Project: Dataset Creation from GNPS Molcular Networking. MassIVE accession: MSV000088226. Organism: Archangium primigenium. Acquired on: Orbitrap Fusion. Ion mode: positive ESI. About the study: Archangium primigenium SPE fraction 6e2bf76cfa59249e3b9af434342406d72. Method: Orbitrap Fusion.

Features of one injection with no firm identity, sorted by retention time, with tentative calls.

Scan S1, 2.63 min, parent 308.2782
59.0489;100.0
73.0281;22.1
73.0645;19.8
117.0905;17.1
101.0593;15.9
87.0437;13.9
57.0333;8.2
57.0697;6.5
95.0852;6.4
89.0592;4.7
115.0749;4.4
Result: Tentative composition C16H38NO4+. Estimated probability 0.55.
Annotated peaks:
  57.0333: C3H5O+
  57.0697: C4H9+
  59.0489: C3H7O+
  73.0281: C3H5O2+
  73.0645: C4H9O+
  87.0437: C4H7O2+
  95.0852: C7H11+
  101.0593: C5H9O2+
  115.0749: C6H11O2+
  117.0905: C6H13O2+

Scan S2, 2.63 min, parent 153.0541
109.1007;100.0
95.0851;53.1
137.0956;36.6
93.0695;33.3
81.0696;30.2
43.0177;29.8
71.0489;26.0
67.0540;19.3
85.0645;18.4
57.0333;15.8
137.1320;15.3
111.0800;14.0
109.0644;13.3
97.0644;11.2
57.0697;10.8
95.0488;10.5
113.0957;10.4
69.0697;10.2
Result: C8H9O3+; most likely C8H8O3 as [M+H]+. No structure assigned. Much of the strong signal is not assigned to this ion.

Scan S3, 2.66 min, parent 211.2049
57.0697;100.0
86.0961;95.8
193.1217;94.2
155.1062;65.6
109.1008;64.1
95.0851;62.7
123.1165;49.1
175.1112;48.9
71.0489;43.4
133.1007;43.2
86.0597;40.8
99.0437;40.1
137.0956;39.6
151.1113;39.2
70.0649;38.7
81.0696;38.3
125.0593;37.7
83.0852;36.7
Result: By mass alone: 123.1165 C9H15+, 109.1008 C8H13+, 95.0851 C7H11+, 83.0852 C6H11+, 81.0696 C6H9+, 71.0489 C4H7O+, 57.0697 C4H9+.
